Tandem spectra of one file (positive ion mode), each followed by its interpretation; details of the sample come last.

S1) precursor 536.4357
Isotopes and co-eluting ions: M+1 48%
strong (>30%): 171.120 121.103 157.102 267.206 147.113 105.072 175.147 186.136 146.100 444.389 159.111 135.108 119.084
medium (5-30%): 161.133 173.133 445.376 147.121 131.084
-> Precursor loses C3H9NO2 to 445.376. Small ions: 121.103 C9H13+. No formula scored well. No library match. Retention time: 7.8 min. Collision energy 20.

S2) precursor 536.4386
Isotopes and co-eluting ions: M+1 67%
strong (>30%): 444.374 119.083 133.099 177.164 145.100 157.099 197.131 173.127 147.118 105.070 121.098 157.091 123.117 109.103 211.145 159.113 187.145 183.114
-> Small ions: 109.103 C8H13+. No formula scored well. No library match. Retention time: 7.7 min. Collision energy 20.

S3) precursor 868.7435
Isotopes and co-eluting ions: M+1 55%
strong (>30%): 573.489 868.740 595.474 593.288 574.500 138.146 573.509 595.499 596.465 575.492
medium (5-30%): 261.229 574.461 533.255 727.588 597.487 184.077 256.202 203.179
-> Best ion formula, uncertain: C55H98NO6+. (p = 0.85). Retention time: 7.7 min. Collision energy 20.
Peaks:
184.077 C12H10NO+
203.179 C15H23+
573.489 C37H65O4+
573.509 C34H69O6+
574.500 C33H68NO6+
595.474 C39H63O4+
595.499 C36H67O6+
596.465 C38H62NO4+
597.487 C39H65O4+
727.588 C46H79O6+
868.740 C55H98NO6+ precursor

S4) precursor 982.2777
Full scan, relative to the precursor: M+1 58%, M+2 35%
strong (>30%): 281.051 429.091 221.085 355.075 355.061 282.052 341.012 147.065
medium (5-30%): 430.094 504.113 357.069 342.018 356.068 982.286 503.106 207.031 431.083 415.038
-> Reads as siloxane background ion. (p = 0.95). Retention time: 7.3 min. Collision energy 20.

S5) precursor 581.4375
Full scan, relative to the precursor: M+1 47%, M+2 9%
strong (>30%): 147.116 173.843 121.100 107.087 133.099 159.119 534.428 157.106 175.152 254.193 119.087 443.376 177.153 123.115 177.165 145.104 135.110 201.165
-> Best ion formula, uncertain: C41H57O2+. A better scan would help confirm this. Much of the strong signal is not assigned to this ion. Retention time: 7.6 min. Collision energy 20.

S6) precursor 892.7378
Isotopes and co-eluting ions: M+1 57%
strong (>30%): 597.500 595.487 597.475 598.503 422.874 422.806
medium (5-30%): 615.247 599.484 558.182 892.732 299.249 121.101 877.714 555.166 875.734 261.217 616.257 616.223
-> Best ion formula, uncertain: C57H98NO6+. (p = 0.75). Retention time: 7.5 min. Collision energy 20.
Peaks:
121.101 C9H13+
595.487 C36H67O6+
892.732 C57H98NO6+ precursor

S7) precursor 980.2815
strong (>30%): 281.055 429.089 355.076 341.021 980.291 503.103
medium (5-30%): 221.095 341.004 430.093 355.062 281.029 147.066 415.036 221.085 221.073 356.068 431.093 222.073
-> Reads as siloxane background ion. (p = 0.95). Retention time: 7.3 min. Collision energy 20.

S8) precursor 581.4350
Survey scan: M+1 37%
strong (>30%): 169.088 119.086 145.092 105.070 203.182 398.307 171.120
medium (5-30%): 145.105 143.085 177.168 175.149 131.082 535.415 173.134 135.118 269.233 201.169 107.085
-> Best ion formula, uncertain: C41H57O2+. A better scan would help confirm this. Much of the strong signal is not assigned to this ion. Retention time: 7.6 min. Collision energy 20.

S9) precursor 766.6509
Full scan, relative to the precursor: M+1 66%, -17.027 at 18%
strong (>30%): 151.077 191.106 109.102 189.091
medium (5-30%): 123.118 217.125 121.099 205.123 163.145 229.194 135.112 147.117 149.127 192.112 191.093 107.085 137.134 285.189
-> Small ions: 149.127 C6H17N2O2+, 137.134 C10H17+, 123.118 C9H15+, 109.102 C8H13+. No formula scored well. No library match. Retention time: 7.1 min. Collision energy 20.

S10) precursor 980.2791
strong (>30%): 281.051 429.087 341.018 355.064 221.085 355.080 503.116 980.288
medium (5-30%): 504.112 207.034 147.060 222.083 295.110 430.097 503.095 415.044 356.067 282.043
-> Reads as siloxane background ion. A better scan would help confirm this. (p = 0.93). Retention time: 7.2 min. Collision energy 20.

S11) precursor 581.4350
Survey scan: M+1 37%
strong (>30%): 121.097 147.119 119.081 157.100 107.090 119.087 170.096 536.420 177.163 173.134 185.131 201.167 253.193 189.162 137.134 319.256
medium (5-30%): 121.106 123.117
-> Best ion formula, uncertain: C41H57O2+. Much of the strong signal is not assigned to this ion. Retention time: 7.6 min. Collision energy 20.

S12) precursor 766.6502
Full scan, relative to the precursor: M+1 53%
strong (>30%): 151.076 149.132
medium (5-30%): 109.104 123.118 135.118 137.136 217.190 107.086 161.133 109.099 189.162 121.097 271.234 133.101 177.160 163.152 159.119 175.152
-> Small ions: 135.118 C10H15+, 123.118 C9H15+. No formula scored well. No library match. Retention time: 7.8 min. Collision energy 20.

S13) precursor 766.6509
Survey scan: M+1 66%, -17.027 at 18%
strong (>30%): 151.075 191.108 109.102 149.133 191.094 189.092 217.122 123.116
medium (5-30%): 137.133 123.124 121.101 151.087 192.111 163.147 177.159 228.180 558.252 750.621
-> Small ions: 109.102 C8H13+. No formula scored well. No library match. Retention time: 7.1 min. Collision energy 20.

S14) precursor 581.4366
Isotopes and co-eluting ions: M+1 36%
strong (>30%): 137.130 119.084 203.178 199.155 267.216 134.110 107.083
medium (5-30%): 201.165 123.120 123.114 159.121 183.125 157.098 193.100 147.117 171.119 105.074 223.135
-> Best ion formula, uncertain: C41H57O2+. A better scan would help confirm this. Much of the strong signal is not assigned to this ion. Retention time: 7.6 min. Collision energy 20.

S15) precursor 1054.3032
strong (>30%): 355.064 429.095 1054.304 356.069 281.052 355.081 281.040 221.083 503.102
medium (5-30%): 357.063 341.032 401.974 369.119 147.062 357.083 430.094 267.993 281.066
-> Reads as siloxane background ion. A better scan would help confirm this. (p = 0.93). Retention time: 7.7 min. Collision energy 20.

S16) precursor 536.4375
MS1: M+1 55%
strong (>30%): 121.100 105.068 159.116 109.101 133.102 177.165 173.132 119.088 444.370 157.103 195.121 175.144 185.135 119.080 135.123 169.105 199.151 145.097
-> Small ions: 119.080 C4H11N2O2+. No formula scored well. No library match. Retention time: 7.7 min. Collision energy 20.

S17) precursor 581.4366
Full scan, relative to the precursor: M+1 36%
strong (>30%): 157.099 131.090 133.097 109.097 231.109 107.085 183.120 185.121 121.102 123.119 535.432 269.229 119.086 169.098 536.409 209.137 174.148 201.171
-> Best ion formula, uncertain: C41H57O2+. Much of the strong signal is not assigned to this ion. Retention time: 7.6 min. Collision energy 20.

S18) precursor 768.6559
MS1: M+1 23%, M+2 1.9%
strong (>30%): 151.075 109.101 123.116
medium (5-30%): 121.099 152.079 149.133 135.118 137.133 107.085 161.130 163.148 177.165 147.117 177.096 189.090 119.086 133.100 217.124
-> C53H86NO2+; most likely C53H82O2 as [M+NH4]+. No structure assigned. A better scan would help confirm this. (p = 0.85). Retention time: 7.8 min. Collision energy 20.
Peaks:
107.085 C8H11+
109.101 C8H13+
119.086 C9H11+
123.116 C9H15+
133.100 C10H13+
135.118 C10H15+
137.133 C10H17+
147.117 C11H15+
149.133 C11H17+
151.075 C9H11O2+
163.148 C12H19+
177.165 C13H21+
189.090 C12H13O2+
217.124 C14H17O2+
Structure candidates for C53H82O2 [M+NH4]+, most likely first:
plastochromanol 8, CC(C)=CCCC(C)=CCCC(C)=CCCC(C)=CCCC(C)=CCCC(C)=CCCC(C)=CCCC(C)=CCCC1(C)CCc2cc(O)c(C)c(C)c2O1 (0.23)
plastoquinol-9, CC(C)=CCCC(C)=CCCC(C)=CCCC(C)=CCCC(C)=CCCC(C)=CCCC(C)=CCCC(C)=CCCC(C)=CCc1cc(O)c(C)c(C)c1O (0.10)
not listed (0.67)

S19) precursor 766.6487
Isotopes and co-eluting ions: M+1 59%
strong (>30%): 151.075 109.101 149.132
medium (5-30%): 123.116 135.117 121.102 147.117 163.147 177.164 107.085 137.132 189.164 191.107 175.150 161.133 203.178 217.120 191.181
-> C53H84NO2+; most likely C53H80O2 as [M+NH4]+. No structure assigned. (p = 0.85). Retention time: 7.8 min. Collision energy 20.
Peaks:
107.085 C8H11+
109.101 C8H13+
121.102 C9H13+
123.116 C9H15+
135.117 C10H15+
137.132 C10H17+
147.117 C11H15+
149.132 C11H17+
151.075 C9H11O2+
161.133 C12H17+
163.147 C12H19+
175.150 C13H19+
177.164 C13H21+
189.164 C14H21+
191.107 C12H15O2+
191.181 C14H23+
203.178 C15H23+
217.120 C14H17O2+
Structure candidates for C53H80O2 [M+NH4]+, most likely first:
Plastoquinone, CC(C)=CCCC(C)=CCCC(C)=CCCC(C)=CCCC(C)=CCCC(C)=CCCC(C)=CCCC(C)=CCCC(C)=CCC1=CC(=O)C(C)=C(C)C1=O (0.46)
CC(C)=CCCC(C)=CCCC(C)=CCCC(C)=CCCC(C)=CCCC=C(C)CCC(C)=CCCC(C)=CCCC(C)=CCC1=CC(=O)C(C)=C(C)C1=O (0.04)
not listed (0.50)

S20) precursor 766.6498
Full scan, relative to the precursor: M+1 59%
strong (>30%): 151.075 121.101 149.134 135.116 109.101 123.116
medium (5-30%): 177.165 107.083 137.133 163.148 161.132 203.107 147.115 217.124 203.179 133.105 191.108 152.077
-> C53H84NO2+; most likely C53H80O2 as [M+NH4]+. No structure assigned. (p = 0.84). Retention time: 7.8 min. Collision energy 20.
Peaks:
109.101 C8H13+
121.101 C9H13+
123.116 C9H15+
135.116 C10H15+
137.133 C10H17+
147.115 C11H15+
149.134 C11H17+
151.075 C9H11O2+
161.132 C12H17+
163.148 C12H19+
177.165 C13H21+
191.108 C12H15O2+
203.107 C13H15O2+
203.179 C15H23+
217.124 C14H17O2+
Structure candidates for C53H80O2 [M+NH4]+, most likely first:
Plastoquinone, CC(C)=CCCC(C)=CCCC(C)=CCCC(C)=CCCC(C)=CCCC(C)=CCCC(C)=CCCC(C)=CCCC(C)=CCC1=CC(=O)C(C)=C(C)C1=O (0.46)
CC(C)=CCCC(C)=CCCC(C)=CCCC(C)=CCCC(C)=CCCC=C(C)CCC(C)=CCCC(C)=CCCC(C)=CCC1=CC(=O)C(C)=C(C)C1=O (0.04)
not listed (0.50)

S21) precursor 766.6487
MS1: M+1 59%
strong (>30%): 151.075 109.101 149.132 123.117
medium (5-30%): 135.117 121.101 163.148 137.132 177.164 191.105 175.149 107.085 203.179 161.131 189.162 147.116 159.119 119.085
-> [M+NH4]+ of C53H80O2; a weak lead is Plastoquinone, CC(C)=CCCC(C)=CCCC(C)=CCCC(C)=CCCC(C)=CCCC(C)=CCCC(C)=CCCC(C)=CCCC(C)=CCC1=CC(=O)C(C)=C(C)C1=O or something close to it. (p = 0.51). Retention time: 7.8 min. Collision energy 20.
Peaks:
107.085 C8H11+
109.101 C8H13+
119.085 C9H11+
121.101 C9H13+
123.117 C9H15+
135.117 C10H15+
137.132 C10H17+
147.116 C11H15+
149.132 C11H17+
151.075 C9H11O2+
161.131 C12H17+
163.148 C12H19+
175.149 C13H19+
177.164 C13H21+
191.105 C12H15O2+
203.179 C15H23+
Structure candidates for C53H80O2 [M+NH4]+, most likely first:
Plastoquinone, CC(C)=CCCC(C)=CCCC(C)=CCCC(C)=CCCC(C)=CCCC(C)=CCCC(C)=CCCC(C)=CCCC(C)=CCC1=CC(=O)C(C)=C(C)C1=O (0.38)
CC(C)=CCCC(C)=CCCC(C)=CCCC(C)=CCCC(C)=CCCC=C(C)CCC(C)=CCCC(C)=CCCC(C)=CCC1=CC(=O)C(C)=C(C)C1=O (0.07)
CC(C)=CCCC(C)=CCCC(C)=CCCC(C)=CCCC(C)=CCCC(C)=CCCC(C)=CCCC(C)=CCCC(C)=CCCC1=CC(=O)C=C(C)C1=O (0.04)
not listed (0.51)

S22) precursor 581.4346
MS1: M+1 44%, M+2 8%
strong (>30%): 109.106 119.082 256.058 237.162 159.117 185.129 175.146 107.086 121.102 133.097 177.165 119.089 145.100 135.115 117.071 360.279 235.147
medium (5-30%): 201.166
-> Best ion formula, uncertain: C41H57O2+. A better scan would help confirm this. Much of the strong signal is not assigned to this ion. Retention time: 7.6 min. Collision energy 20.

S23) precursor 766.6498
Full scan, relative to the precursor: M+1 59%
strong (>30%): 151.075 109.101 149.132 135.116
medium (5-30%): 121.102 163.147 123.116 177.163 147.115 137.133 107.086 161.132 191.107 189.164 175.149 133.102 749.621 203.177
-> C53H84NO2+; most likely C53H80O2 as [M+NH4]+. No structure assigned. (p = 0.85). Retention time: 7.8 min. Collision energy 20.
Peaks:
107.086 C8H11+
109.101 C8H13+
121.102 C9H13+
123.116 C9H15+
133.102 C10H13+
135.116 C10H15+
137.133 C10H17+
147.115 C11H15+
149.132 C11H17+
151.075 C9H11O2+
161.132 C12H17+
163.147 C12H19+
175.149 C13H19+
177.163 C13H21+
189.164 C14H21+
191.107 C12H15O2+
203.177 C15H23+
749.621 C53H81O2+ (loss of NH3)
Structure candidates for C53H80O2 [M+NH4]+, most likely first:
Plastoquinone, CC(C)=CCCC(C)=CCCC(C)=CCCC(C)=CCCC(C)=CCCC(C)=CCCC(C)=CCCC(C)=CCCC(C)=CCC1=CC(=O)C(C)=C(C)C1=O (0.46)
CC(C)=CCCC(C)=CCCC(C)=CCCC(C)=CCCC(C)=CCCC=C(C)CCC(C)=CCCC(C)=CCCC(C)=CCC1=CC(=O)C(C)=C(C)C1=O (0.04)
not listed (0.50)

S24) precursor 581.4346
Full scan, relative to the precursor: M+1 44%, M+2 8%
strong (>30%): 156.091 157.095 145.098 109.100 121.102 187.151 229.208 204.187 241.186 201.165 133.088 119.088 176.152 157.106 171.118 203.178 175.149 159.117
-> Best ion formula, uncertain: C41H57O2+. A better scan would help confirm this. Much of the strong signal is not assigned to this ion. Retention time: 7.6 min. Collision energy 20.

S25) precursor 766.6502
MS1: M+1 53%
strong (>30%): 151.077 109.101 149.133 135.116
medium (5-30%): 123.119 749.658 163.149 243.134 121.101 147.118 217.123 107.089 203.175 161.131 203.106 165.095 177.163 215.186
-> C53H84NO2+; most likely C53H80O2 as [M+NH4]+. No structure assigned. (p = 0.82). Retention time: 7.8 min. Collision energy 20.
Peaks:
109.101 C8H13+
121.101 C9H13+
123.119 C9H15+
135.116 C10H15+
147.118 C11H15+
149.133 C11H17+
151.077 C9H11O2+
161.131 C12H17+
163.149 C12H19+
177.163 C13H21+
203.106 C13H15O2+
217.123 C14H17O2+
Structure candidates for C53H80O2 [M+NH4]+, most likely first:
Plastoquinone, CC(C)=CCCC(C)=CCCC(C)=CCCC(C)=CCCC(C)=CCCC(C)=CCCC(C)=CCCC(C)=CCCC(C)=CCC1=CC(=O)C(C)=C(C)C1=O (0.46)
CC(C)=CCCC(C)=CCCC(C)=CCCC(C)=CCCC(C)=CCCC=C(C)CCC(C)=CCCC(C)=CCCC(C)=CCC1=CC(=O)C(C)=C(C)C1=O (0.04)
not listed (0.50)

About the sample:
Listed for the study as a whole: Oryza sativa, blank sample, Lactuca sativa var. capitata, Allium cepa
Acquired on: Waters Xevo G2 Q-Tof
Sample metadata: growth med: soil (Bonsol II, promix and vermiculite); cultivar: Early income; tissue: leaf, stem
Project: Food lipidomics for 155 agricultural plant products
